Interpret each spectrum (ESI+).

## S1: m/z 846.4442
69.034   40 C4H5O+
107.085   43 C8H11+
119.086   999 C9H11+
120.089   96
135.080   301 C9H11O+
281.138   53 C15H21O5+
415.211   145 C24H31O6+
Annotation: Ion formula probably C48H64NO12+. This ion alone may not settle the call. It comes off at 4.8 min.

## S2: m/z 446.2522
69.034   46 C4H5O+
107.087   55 C8H11+
119.086   999 C9H11+
120.090   113
133.065   141 C9H9O+
135.080   293 C9H11O+
Annotation: Ion C25H36NO6+, likely [M+NH4]+ of C25H32O6; structure open. It comes off at 4.8 min.
Possible structures for C25H32O6 [M+NH4]+ (probability): 0.13 Cc1ccc(C2OC(C(O)CO)C3OC(c4ccc(C)c(C)c4)OC(C)C3O2)cc1C | 0.09 Cc1ccc(C2OC3COC(c4ccc(C(C)C)cc4)OC3C(C(O)CO)O2)cc1C | 0.05 Cc1ccc(C2OCC3OC(c4ccc(C(C)C)cc4)OC(C(O)CO)C3O2)cc1C | 0.73 something else

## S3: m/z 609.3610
104.107   57
147.118   122
161.134   45
184.076   152
194.119   46
255.210   999 C19H27+
256.213   247
273.221   208 C19H29O+
397.311   46 C27H41O2+
449.263   132
Annotation: Ion C33H53O10+, likely [M+H]+ of C33H52O10; structure open. Likely class: Steroids and steroid derivatives. This scan alone may not settle the call. It comes off at 4.8 min.

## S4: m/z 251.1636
57.070   633 C4H9+ (*C(C)(C)C)
81.071   46 C6H9+
139.039   135 C7H7O3+
195.102   848 C11H15O3+ (*c1cc(C(=O)O)cc(C(C)(C)C)c1O)
196.105   133
227.958   34
251.164   999 C15H23O3+ precursor
Annotation: [M+H]+ of C15H22O3, probably 3,5-Di-Tert-Butyl-4-Hydroxybenzoic Acid, CC(C)(C)c1cc(C(=O)O)cc(C(C)(C)C)c1O. Likely class: Benzene and substituted derivatives. It comes off at 4.8 min.
Possible structures for C15H22O3 [M+H]+ (probability): 0.70 3,5-Di-Tert-Butyl-4-Hydroxybenzoic Acid, CC(C)(C)c1cc(C(=O)O)cc(C(C)(C)C)c1O | 0.30 something else

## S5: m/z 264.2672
57.070   658 C4H9+
81.070   42 C6H9+
82.066   114 C5H8N+
95.086   43 C7H11+
96.081   27 C6H10N+
109.102   30 C8H13+
135.045   42
191.109   97
209.120   117
219.178   102
264.268   999 C18H34N+ precursor
Annotation: The ion is C18H34N+. This scan alone may not settle the call. It comes off at 4.8 min.

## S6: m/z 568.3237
58.066   89 C3H8N+
59.073   162
86.096   279 C5H12N+
104.107   698 C5H14NO+
184.073   999 C5H15NO4P+
185.079   65
312.124   95 C18H18NO4+
423.246   80
Annotation: A weak lead: PC 18:1;O2, C26H50NO10P, [M+H]+. It comes off at 4.8 min.

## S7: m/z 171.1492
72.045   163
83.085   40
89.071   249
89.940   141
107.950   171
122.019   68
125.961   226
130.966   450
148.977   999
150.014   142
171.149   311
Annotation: Ion formula probably C9H19N2O+. Some main peaks are unassigned, so the spectrum may be mixed. It comes off at 4.8 min.

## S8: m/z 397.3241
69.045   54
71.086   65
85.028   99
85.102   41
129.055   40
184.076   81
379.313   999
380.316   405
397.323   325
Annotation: Losses from the precursor: H2O to 379.313. By mass alone: 85.028 C4H5O2+, 71.086 C5H11+, 69.045 C3H5N2+. Ranked ion formulas (unconfirmed): C26H41N2O+ (74% of fragment height). It comes off at 4.8 min.

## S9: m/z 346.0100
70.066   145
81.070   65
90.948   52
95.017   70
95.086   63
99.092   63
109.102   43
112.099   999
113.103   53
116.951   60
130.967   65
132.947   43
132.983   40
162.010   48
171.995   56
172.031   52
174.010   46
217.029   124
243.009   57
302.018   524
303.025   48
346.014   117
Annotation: By mass alone: 99.092 C5H11N2+, 95.086 C7H11+, 81.070 C6H9+, 70.066 C4H8N+. It comes off at 4.8 min.

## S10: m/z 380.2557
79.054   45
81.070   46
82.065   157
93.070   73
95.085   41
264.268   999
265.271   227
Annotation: Likely the lipid SPBP 18:1;O2 (C18H38NO5P, [M+H]+). It comes off at 4.9 min.

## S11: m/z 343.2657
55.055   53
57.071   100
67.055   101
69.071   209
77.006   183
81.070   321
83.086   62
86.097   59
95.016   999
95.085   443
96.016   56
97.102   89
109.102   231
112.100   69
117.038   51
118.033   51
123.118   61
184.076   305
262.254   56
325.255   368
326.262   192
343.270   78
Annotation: Losses from the precursor: H2O to 325.255. By mass alone: 123.118 C9H15+, 109.102 C8H13+, 97.102 C7H13+, 95.085 C7H11+, 86.097 C5H12N+, 83.086 C6H11+, 81.070 C6H9+, 69.071 C5H9+, 67.055 C5H7+, 57.071 C4H9+, 55.055 C4H7+. Ranked ion formulas (unconfirmed): C20H39O2S+ (78% of fragment height). It comes off at 4.9 min.

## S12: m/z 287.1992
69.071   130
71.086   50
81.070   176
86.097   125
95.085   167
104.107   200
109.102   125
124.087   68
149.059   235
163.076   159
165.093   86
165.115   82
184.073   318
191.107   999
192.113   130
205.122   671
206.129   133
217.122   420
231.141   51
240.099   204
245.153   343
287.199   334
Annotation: Losses from the precursor: C3H6 to 245.153. By mass alone: 109.102 C8H13+, 95.085 C7H11+, 86.097 C5H12N+, 81.070 C6H9+, 71.086 C5H11+, 69.071 C5H9+. It comes off at 4.9 min.

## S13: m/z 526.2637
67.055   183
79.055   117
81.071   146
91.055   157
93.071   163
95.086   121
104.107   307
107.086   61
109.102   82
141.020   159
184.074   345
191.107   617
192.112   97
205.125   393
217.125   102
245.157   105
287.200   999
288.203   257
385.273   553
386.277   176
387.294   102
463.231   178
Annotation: By mass alone: 109.102 C8H13+, 107.086 C8H11+, 104.107 C5H14NO+, 95.086 C7H11+, 93.071 C7H9+, 91.055 C7H7+, 81.071 C6H9+, 79.055 C6H7+, 67.055 C5H7+. Often a marker: 104.107 (choline), 91.055 (benzyl or tropylium); isomers are possible. It comes off at 4.9 min.

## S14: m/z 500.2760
62.060   462 C2H8NO+
67.054   404 C5H7+
69.071   184 C5H9+
79.054   317 C6H7+
81.071   430 C6H9+
91.055   309 C7H7+
93.070   389 C7H9+
95.085   479 C7H11+
105.071   201 C8H9+
107.086   197 C8H11+
109.102   210 C8H13+
117.071   149
119.087   335
121.103   197
123.118   156
129.056   198
131.086   269 C10H11+
133.102   240 C10H13+
157.103   138
203.182   197
359.257   437 C23H35O3+
361.273   999 C23H37O3+
Annotation: Ion formula probably C25H43NO7P+. It comes off at 4.9 min.

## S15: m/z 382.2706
55.055   66 C4H7+
57.071   126 C4H9+
67.055   168 C5H7+
69.071   151 C5H9+
71.086   52 C5H11+
81.071   237 C6H9+
82.066   56 C5H8N+
83.085   200 C6H11+
85.029   89 C4H5O2+
95.086   270 C7H11+
97.102   145 C7H13+
109.102   173 C8H13+
121.064   47 C8H9O+
121.102   47 C9H13+
123.118   66 C9H15+
137.059   63 C8H9O2+
184.073   237 C5H15NO4P+
265.271   278
266.284   912
267.292   168
284.294   999 C18H38NO+ loss of H3PO4
285.298   285
Annotation: Likely the lipid SPBP 18:0;O2 (C18H40NO5P, [M+H]+). It comes off at 4.9 min.

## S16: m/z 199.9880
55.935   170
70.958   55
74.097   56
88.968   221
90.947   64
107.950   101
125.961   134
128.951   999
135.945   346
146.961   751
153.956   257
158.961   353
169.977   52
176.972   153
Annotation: Reads as inorganic or metal-containing ion. It comes off at 4.9 min.

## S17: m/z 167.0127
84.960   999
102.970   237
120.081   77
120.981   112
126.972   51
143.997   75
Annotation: Reads as inorganic or metal-containing ion. It comes off at 4.9 min.

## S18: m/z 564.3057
86.096   188 C5H12N+
104.107   999 C5H14NO+
105.111   53
146.982   151 C2H5NaO4P+
184.076   133 C12H10NO+
505.233   241 C25H39NaO7P+ loss of C3H9N
506.243   68
Annotation: A weak lead: LPC 20:5, C28H48NO7P, [M+Na]+. It comes off at 4.9 min.

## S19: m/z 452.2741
62.060   240 C2H8NO+
67.055   64 C5H7+
69.071   80 C5H9+
81.071   96 C6H9+
83.086   67 C6H11+
86.096   195 C5H12N+
95.085   118 C7H11+
104.107   999 C5H14NO+
121.103   62
125.000   112 C2H6O4P+
155.012   125
184.073   457 C5H15NO4P+
280.267   85
311.257   916 C19H35O3+
312.260   206
Annotation: Ion formula probably C21H43NO7P+. This scan alone may not settle the call. It comes off at 4.9 min.

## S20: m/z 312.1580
57.071   55 C4H9+
69.070   150 C5H9+
73.029   71 C3H5O2+
84.082   76 C5H10N+ tetrahydropyridinium (piperidine type)
86.096   83 C5H12N+ (*N1CCCCC1)
89.060   44
95.085   84 C7H11+
109.102   48 C8H13+
112.076   454 C6H10NO+ (*C(=O)N1CCCCC1)
113.080   53
131.051   74
141.070   151 C11H9+
161.062   59
169.065   459 C12H9O+
197.063   202
199.075   187 C13H11O2+ (*C=CC=CC=Cc1ccc2c(c1)OCO2)
227.070   999 C14H11O3+ (*C(=O)C=CC=CC=Cc1ccc2c(c1)OCO2)
228.073   181
268.100   73
268.303   45
286.110   47
312.158   229 C19H22NO3+ precursor
Annotation: [M+H]+ of C19H21NO3, probably Piperettine, O=C(C=CC=CC=Cc1ccc2c(c1)OCO2)N1CCCCC1. Likely class: Benzodioxoles. It comes off at 4.9 min.
Possible structures for C19H21NO3 [M+H]+ (probability): 0.71 Piperettine, O=C(C=CC=CC=Cc1ccc2c(c1)OCO2)N1CCCCC1 | 0.29 something else

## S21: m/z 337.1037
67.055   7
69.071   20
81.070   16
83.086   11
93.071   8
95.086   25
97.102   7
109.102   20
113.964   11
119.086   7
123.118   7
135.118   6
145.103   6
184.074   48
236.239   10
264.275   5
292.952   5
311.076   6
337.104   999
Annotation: By mass alone: 123.118 C9H15+, 119.086 C9H11+, 109.102 C8H13+, 97.102 C7H13+, 95.086 C7H11+, 93.071 C7H9+, 83.086 C6H11+, 81.070 C6H9+, 69.071 C5H9+, 67.055 C5H7+. Ranked ion formulas (unconfirmed): C15H17N2O7+ (70% of fragment height). It comes off at 4.9 min.

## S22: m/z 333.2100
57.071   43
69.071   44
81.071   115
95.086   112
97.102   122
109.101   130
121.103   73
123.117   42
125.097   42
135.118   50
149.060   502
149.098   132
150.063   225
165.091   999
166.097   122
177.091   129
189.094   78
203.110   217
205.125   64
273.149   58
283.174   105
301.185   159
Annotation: Losses from the precursor: CH4O to 301.185. By mass alone: 135.118 C10H15+, 109.101 C8H13+, 97.102 C7H13+, 95.086 C7H11+, 81.071 C6H9+. Ranked ion formulas (unconfirmed): C17H33O4S+ (82% of fragment height). It comes off at 4.9 min.

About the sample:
Organism: Homo sapiens
Instrument: Q Exactive
Preparation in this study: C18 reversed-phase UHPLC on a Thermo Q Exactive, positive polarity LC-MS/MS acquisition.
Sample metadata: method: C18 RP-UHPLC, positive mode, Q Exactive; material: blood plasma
Study: ONR HumanStudy
